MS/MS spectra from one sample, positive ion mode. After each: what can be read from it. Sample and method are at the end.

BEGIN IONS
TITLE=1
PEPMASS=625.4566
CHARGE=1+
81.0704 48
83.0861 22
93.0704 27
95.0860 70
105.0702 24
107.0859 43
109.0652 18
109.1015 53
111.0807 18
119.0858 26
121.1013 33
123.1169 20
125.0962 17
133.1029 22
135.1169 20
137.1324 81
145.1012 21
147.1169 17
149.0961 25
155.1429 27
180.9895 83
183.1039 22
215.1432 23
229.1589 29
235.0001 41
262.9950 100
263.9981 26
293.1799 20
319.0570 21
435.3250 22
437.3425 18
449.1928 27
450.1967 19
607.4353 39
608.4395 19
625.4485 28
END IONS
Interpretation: Fragments with one fitting formula: 147.1169 C11H15+, 145.1012 C11H13+, 137.1324 C10H17+, 135.1169 C10H15+, 123.1169 C9H15+, 119.0858 C9H11+, 111.0807 C7H11O+, 109.1015 C8H13+, 109.0652 C7H9O+, 107.0859 C8H11+, 105.0702 C8H9+, 95.0860 C7H11+, 93.0704 C7H9+, 83.0861 C6H11+, 81.0704 C6H9+. Retention time: 5.7 min.

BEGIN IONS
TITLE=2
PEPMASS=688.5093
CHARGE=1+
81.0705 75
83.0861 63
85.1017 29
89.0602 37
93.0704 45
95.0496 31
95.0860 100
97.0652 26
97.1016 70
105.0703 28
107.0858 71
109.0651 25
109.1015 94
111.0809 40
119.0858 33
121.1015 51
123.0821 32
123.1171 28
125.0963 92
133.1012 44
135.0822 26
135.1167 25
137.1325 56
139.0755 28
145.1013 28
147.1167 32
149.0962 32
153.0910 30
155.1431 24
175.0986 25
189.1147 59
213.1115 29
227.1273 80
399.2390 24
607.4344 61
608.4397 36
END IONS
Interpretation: Fragments with one fitting formula: 155.1431 C10H19O+, 147.1167 C11H15+, 145.1013 C11H13+, 137.1325 C10H17+, 135.1167 C10H15+, 123.1171 C9H15+, 119.0858 C9H11+, 111.0809 C7H11O+, 109.1015 C8H13+, 109.0651 C7H9O+, 107.0858 C8H11+, 105.0703 C8H9+, 97.1016 C7H13+, 97.0652 C6H9O+, 95.0860 C7H11+, 95.0496 C6H7O+, 93.0704 C7H9+, 89.0602 C4H9O2+, 85.1017 C6H13+, 83.0861 C6H11+, 81.0705 C6H9+. Commonly read as 89.0602 (polyethylene glycol unit), though other structures fit. Retention time: 5.7 min.

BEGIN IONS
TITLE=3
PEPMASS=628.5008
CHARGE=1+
81.0704 3
83.0861 5 C6H11+
85.1017 18 C6H13+
87.0446 6 C4H7O2+
89.0602 100 C4H9O2+
90.0635 4
93.0703 2
95.0495 2
95.0859 3
97.1016 6 C7H13+
99.1172 2
107.0858 2
109.1014 3
111.0807 2
111.1171 3
117.0912 7 C6H13O2+
119.0858 2
121.1014 2
125.0961 2
125.1327 2
131.0702 2
133.0860 58
134.0892 4
149.0962 2
167.1065 2
177.1120 19 C8H17O4+
178.1154 2
221.1379 4
283.1752 2
285.2784 5 C18H37O2+
329.3047 3
415.2534 5 C18H39O10+
447.3461 2
611.4747 5 C32H67O10+ (loss of NH3)
612.4771 3
628.5005 3 C32H70NO10+ (precursor)
END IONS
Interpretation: [M+NH4]+ of C32H66O10; a weak lead is CCCCCCCCCCCCCCOCCOCCOCCOCCOCCOCCOCCOCCOCCO or something close to it. Retention time: 5.8 min.
Structure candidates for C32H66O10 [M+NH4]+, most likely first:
- CCCCCCCCCCCCCCOCCOCCOCCOCCOCCOCCOCCOCCOCCO (68%)
- other (32%)

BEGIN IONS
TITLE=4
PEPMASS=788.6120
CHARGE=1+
81.0704 4
83.0862 2
85.0766 4
85.1017 3
87.0447 4
89.0602 10 C4H9O2+
93.0704 2
95.0495 2
95.0860 4 C7H11+
97.0655 2
97.1016 7 C7H13+
99.0442 2
99.0810 4
101.0965 10 C6H13O+
107.0857 3
109.1015 3
115.0756 5 C6H11O2+
115.1120 61 C7H15O+
116.1153 5
117.0912 38 C6H13O2+
118.0945 3
121.1015 2
125.0963 3
133.0861 5
133.1009 2
149.0959 2
159.1378 3
173.1536 100 C10H21O2+
174.1570 12
175.1330 8 C9H19O3+
227.1273 3
231.1953 11 C13H27O3+
233.1747 3
447.3471 8
448.3510 2
663.4683 2
END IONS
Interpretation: Best ion formula, uncertain: C40H86NO13+. A better scan would help confirm this. Retention time: 5.8 min.
Structure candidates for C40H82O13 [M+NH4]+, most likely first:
- CCCCCCCCCCCCCCCCOCCOCCOCCOCCOCCOCCOCCOCCOCCOCCOCCOCCO (24%)
- CCCCCCCCC(CCCCCC)COCCOCCOCCOCCOCCOCCOCCOCCOCCOCCOCCOCCO (3%)
- other (73%)

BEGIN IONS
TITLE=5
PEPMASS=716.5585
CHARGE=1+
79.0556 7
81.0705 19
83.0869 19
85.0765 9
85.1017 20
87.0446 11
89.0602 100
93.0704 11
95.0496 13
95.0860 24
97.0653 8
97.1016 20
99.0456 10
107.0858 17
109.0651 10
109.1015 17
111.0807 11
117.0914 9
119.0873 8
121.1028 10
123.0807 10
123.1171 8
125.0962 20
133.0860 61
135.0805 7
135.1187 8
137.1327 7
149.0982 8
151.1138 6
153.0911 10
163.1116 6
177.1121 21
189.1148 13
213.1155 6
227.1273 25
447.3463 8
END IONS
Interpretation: Fragments with one fitting formula: 137.1327 C10H17+, 123.1171 C9H15+, 117.0914 C6H13O2+, 111.0807 C7H11O+, 109.1015 C8H13+, 109.0651 C7H9O+, 107.0858 C8H11+, 97.1016 C7H13+, 97.0653 C6H9O+, 95.0860 C7H11+, 95.0496 C6H7O+, 93.0704 C7H9+, 89.0602 C4H9O2+, 87.0446 C4H7O2+, 85.1017 C6H13+, 85.0765 C4H9N2+, 81.0705 C6H9+. Commonly read as 89.0602 (polyethylene glycol unit), though other structures fit. Retention time: 5.8 min.

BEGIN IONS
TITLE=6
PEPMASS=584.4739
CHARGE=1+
81.0705 2
83.0861 4 C6H11+
85.1017 17 C6H13+
87.0445 5 C4H7O2+
89.0602 100 C4H9O2+
90.0635 5
93.0704 2
95.0495 2
95.0860 2
97.1016 5 C7H13+
99.1172 2
107.0706 1
107.0858 1
109.1014 2
111.0807 2
111.1171 3
117.0912 6 C6H13O2+
125.1321 2
131.0704 2
133.0860 57
134.0893 4
177.1121 18 C8H17O4+
178.1152 2
197.2263 2
221.1375 3
241.2525 2
283.1749 2
285.2787 6 C18H37O2+
327.2008 2
329.3045 3
371.2274 6 C16H35O9+
372.2321 1
447.3475 2
567.4471 8 C30H63O9+ (loss of NH3)
568.4506 3
584.4720 2 C30H66NO9+ (precursor)
END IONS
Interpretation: [M+NH4]+ of C30H62O9; a weak lead is CCCCCCCCCCCCCCOCCOCCOCCOCCOCCOCCOCCOCCO or something close to it. Retention time: 5.8 min.
Structure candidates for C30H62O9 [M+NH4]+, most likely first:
- CCCCCCCCCCCCCCOCCOCCOCCOCCOCCOCCOCCOCCO (65%)
- other (35%)

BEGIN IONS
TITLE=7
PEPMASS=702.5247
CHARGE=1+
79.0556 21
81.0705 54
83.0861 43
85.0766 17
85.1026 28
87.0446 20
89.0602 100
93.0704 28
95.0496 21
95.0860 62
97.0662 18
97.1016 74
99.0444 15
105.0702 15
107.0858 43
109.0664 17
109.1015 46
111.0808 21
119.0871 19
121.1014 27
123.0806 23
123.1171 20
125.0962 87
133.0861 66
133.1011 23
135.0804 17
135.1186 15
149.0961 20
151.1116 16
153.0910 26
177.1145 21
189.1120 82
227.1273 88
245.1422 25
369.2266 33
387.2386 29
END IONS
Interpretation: Fragments with one fitting formula: 123.1171 C9H15+, 111.0808 C7H11O+, 109.1015 C8H13+, 107.0858 C8H11+, 105.0702 C8H9+, 99.0444 C5H7O2+, 97.1016 C7H13+, 95.0860 C7H11+, 95.0496 C6H7O+, 93.0704 C7H9+, 89.0602 C4H9O2+, 87.0446 C4H7O2+, 85.0766 C4H9N2+, 83.0861 C6H11+, 81.0705 C6H9+. Commonly read as 89.0602 (polyethylene glycol unit), though other structures fit. Retention time: 5.8 min.

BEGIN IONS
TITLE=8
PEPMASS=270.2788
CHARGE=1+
81.0712 1
83.0868 1
85.1023 1
88.0762 2 C4H10NO+
93.0709 1 C7H9+
95.0860 2 C7H11+
97.1027 1
102.0917 4 C5H12NO+
109.1028 1
116.1073 2 C6H14NO+
119.0866 1
158.1563 1
159.1178 1
228.2321 9 C14H30NO+ (loss of C3H6)
229.2354 6
270.2789 100 C17H36NO+ (precursor)
END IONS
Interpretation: Likely formula C17H35NO ([M+H]+, ion C17H36NO+). A better scan would help confirm this. Retention time: 5.8 min.
Structure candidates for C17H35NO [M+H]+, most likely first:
- N-octylnonanamide, CCCCCCCCNC(=O)CCCCCCCC (29%)
- 7-methyl-N-octyloctanamide, CCCCCCCCNC(=O)CCCCCC(C)C (3%)
- other (68%)

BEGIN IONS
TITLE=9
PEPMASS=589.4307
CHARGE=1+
81.0705 15 C6H9+
83.0860 3
87.0446 7 C4H7O2+
89.0602 3
93.0704 4
95.0496 4
95.0860 9 C7H11+
97.0653 3
97.1015 3
99.0809 3
101.0601 4
107.0858 5 C8H11+
109.1015 6 C8H13+
111.0443 6 C6H7O2+
111.0807 3
115.0757 3
117.0913 5 C6H13O2+
119.0857 3
121.1013 4
123.1170 3
125.0962 3
129.0547 5 C6H9O3+
133.1011 4
135.1169 3
145.1012 3
147.0653 3
149.0961 3
151.1118 3
215.1273 5 C11H19O4+
313.2736 5 C19H37O3+
341.2684 10
411.3619 100
429.2492 3
429.3725 5
555.3872 4
589.4284 87 C30H62NaO9+ (precursor)
END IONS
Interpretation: Best ion formula, uncertain: C30H62NaO9+. This ion alone may not settle the call. Retention time: 5.8 min.

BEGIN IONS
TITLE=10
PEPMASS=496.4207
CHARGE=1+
81.0705 2
83.0861 4 C6H11+
85.1017 16 C6H13+
86.1051 1
87.0445 3
89.0602 100
90.0635 5
95.0859 2
97.1016 5 C7H13+
99.1171 2
107.0704 2
109.1014 2
111.1171 3
113.1326 1
117.0912 3
125.1326 1
127.1482 1
133.0860 56
134.0892 4
151.0965 1
177.1120 18
178.1156 2
195.1225 3
197.2264 1
221.1377 2
239.1487 3
241.2523 1
283.1749 17 C12H27O7+
284.1782 3
285.2785 5
286.2823 1
329.3047 2
435.3675 1
447.3466 2
479.3938 15 C26H55O7+ (loss of NH3)
480.3973 6
END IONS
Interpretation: Likely formula C26H54O7 ([M+NH4]+, ion C26H58NO7+). Retention time: 5.8 min.
Structure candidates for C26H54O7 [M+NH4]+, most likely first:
- 3,6,9,12,15,18-Hexaoxadotriacontan-1-ol, CCCCCCCCCCCCCCOCCOCCOCCOCCOCCOCCO (30%)
- CCCCCCCCCCCCC(C)OCCOCCOCCOCCOCCOCCO (in silico) (7%)
- other (63%)

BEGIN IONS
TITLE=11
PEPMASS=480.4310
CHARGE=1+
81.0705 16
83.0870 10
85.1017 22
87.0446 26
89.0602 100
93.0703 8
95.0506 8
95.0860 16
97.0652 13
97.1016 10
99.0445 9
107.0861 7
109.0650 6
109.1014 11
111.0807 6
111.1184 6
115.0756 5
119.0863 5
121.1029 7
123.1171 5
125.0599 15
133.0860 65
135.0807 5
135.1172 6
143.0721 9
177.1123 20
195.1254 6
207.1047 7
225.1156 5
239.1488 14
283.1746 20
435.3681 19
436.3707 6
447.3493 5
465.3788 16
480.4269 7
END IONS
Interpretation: Fragments with one fitting formula: 135.1172 C10H15+, 125.0599 C7H9O2+, 111.0807 C7H11O+, 109.1014 C8H13+, 109.0650 C7H9O+, 107.0861 C8H11+, 99.0445 C5H7O2+, 97.1016 C7H13+, 97.0652 C6H9O+, 95.0860 C7H11+, 93.0703 C7H9+, 89.0602 C4H9O2+, 87.0446 C4H7O2+, 85.1017 C6H13+, 81.0705 C6H9+. Commonly read as 89.0602 (polyethylene glycol unit), though other structures fit. Retention time: 5.8 min.

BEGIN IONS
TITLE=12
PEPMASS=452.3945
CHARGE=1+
81.0705 3
83.0861 5 C6H11+
85.1017 16 C6H13+
87.0446 2
89.0602 100
90.0634 5
93.0704 2
95.0860 3
97.1015 5 C7H13+
99.1172 2
103.0756 2
107.0706 2
107.0856 2
109.1015 3
111.1171 3
113.1324 1
117.0910 2
121.1013 2
123.1172 1
125.1328 1
133.0860 57
134.0893 4
135.1165 1
149.0235 2
151.0964 4
177.1120 13
178.1147 1
195.1228 3
239.1487 27 C10H23O6+
240.1521 4
285.2785 4
329.3049 1
391.3412 2
435.3682 22 C24H51O6+ (loss of NH3)
436.3714 8
447.3473 2
END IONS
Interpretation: [M+NH4]+ of C24H50O6; a weak lead is CCCCCCCCCCCCCCOCCOCCOCCOCCOCCO or something close to it. Retention time: 5.8 min.
Structure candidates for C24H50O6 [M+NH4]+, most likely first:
- CCCCCCCCCCCCCCOCCOCCOCCOCCOCCO (54%)
- other (46%)

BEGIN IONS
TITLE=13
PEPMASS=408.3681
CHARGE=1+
81.0705 3
83.0861 4
85.1017 18 C6H13+
86.1051 1
87.0445 2
89.0602 100
90.0635 5
93.0705 1
95.0859 3
97.1016 4 C7H13+
99.1172 1
103.0757 2
107.0705 7 C4H11O3+
107.0857 1
109.0651 2
109.1016 2
111.0807 1
111.1172 3
113.1325 1
117.0910 1
121.1014 2
123.1168 1
133.0860 46
134.0892 3
135.1169 1
151.0965 7 C6H15O4+
153.0905 1
177.1120 11
195.1226 50 C8H19O5+
196.1262 6
197.2266 1
209.1382 1
285.2789 2
391.3414 33 C22H47O5+ (loss of NH3)
392.3456 11
393.3485 1
END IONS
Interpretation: [M+NH4]+ of C22H46O5; a weak lead is 2-[2-[2-(2-tetradecoxyethoxy)ethoxy]ethoxy]ethanol, CCCCCCCCCCCCCCOCCOCCOCCOCCO or something close to it. Retention time: 5.8 min.
Structure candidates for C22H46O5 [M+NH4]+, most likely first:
- 2-[2-[2-(2-tetradecoxyethoxy)ethoxy]ethoxy]ethanol, CCCCCCCCCCCCCCOCCOCCOCCOCCO (69%)
- other (31%)

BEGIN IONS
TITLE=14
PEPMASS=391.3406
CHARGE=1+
81.0705 7 C6H9+
83.0870 5
85.1017 17 C6H13+
87.0446 12 C4H7O2+
89.0602 90
90.0645 4
93.0712 4
95.0860 8 C7H11+
97.1016 5 C7H13+
105.0713 2
107.0707 8 C4H11O3+
107.0869 2
109.0664 3
109.1016 6 C8H13+
111.1184 3
119.0872 3
121.1028 3
123.1182 3
125.0969 2
133.0859 32
134.0910 2
135.1183 3
145.1026 2
149.0233 100
149.1342 2
150.0287 9
151.0965 9 C6H15O4+
157.1033 4
159.1178 2
167.0363 12
177.1122 6
195.1227 24 C8H19O5+
196.1287 3
251.0511 2
269.2516 2
391.3404 7 C22H47O5+ (precursor)
END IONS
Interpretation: Ion formula C22H47O5+; adduct and structure open. Retention time: 5.8 min.

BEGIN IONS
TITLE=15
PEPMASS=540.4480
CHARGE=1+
81.0705 8 C6H9+
83.0861 6 C6H11+
85.0662 4
85.1017 17 C6H13+
87.0455 4
89.0602 100
90.0645 5
93.0704 7 C7H9+
95.0506 5
95.0860 8 C7H11+
97.0652 4
97.1015 9 C7H13+
99.0445 7 C5H7O2+
101.0602 4 C5H9O2+
105.0701 3
107.0859 5 C8H11+
109.0664 3
109.1016 6 C8H13+
111.1172 4
117.0912 5 C6H13O2+
119.0871 4
121.1029 5
123.0821 3
125.0963 4
133.0860 61
134.0892 4
151.1119 4
177.1122 20
193.1223 3
209.1178 4
285.2785 6 C18H37O2+
327.2010 12 C14H31O8+
329.3047 3
447.3457 4
523.4211 13 C28H59O8+ (loss of NH3)
524.4234 6
END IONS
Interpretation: [M+NH4]+ of C28H58O8; a weak lead is CCCCCCCCCCCCCCOCCOCCOCCOCCOCCOCCOCCO or something close to it. Class: Organooxygen compounds. A better scan would help confirm this. Retention time: 5.8 min.
Structure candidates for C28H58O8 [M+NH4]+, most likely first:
- CCCCCCCCCCCCCCOCCOCCOCCOCCOCCOCCOCCO (13%)
- CCCCCCCCCCCCOCC(C)OCC(C)OCCOCCOCCOCCOCCO (5%)
- other (82%)

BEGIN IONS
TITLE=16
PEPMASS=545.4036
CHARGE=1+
81.0705 19 C6H9+
83.0861 10 C6H11+
85.0653 7 C5H9O+
89.0603 6
93.0703 9 C7H9+
95.0496 9 C6H7O+
95.0860 19 C7H11+
97.0653 9 C6H9O+
97.1016 8 C7H13+
99.0445 7 C5H7O2+
107.0859 8 C8H11+
109.0650 10 C7H9O+
109.1015 14 C8H13+
111.0807 6 C7H11O+
119.0858 6 C9H11+
121.1014 7
123.1185 6
125.0612 5
125.0978 7
133.1028 7
135.0805 7
135.1169 8 C10H15+
139.0753 6 C8H11O2+
147.1188 6
151.0756 8 C9H11O2+
151.1115 6 C10H15O+
153.0910 11
165.0912 5 C10H13O2+
193.1218 7 C12H17O2+
209.1170 6 C12H17O3+
223.0610 6
251.0548 27
269.0653 17
313.2735 9 C19H37O3+
325.1274 7
545.4037 100 C28H58NaO8+ (precursor)
END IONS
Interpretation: Best ion formula, uncertain: C28H58NaO8+. This ion alone may not settle the call. Retention time: 5.8 min.

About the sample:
Listed for the study as a whole: Homo sapiens, environmental samples
Acquired on: Orbitrap (Q-Exactive)
Study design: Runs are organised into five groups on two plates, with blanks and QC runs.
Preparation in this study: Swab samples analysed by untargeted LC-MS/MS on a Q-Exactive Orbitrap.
Sample: material: swab
Repository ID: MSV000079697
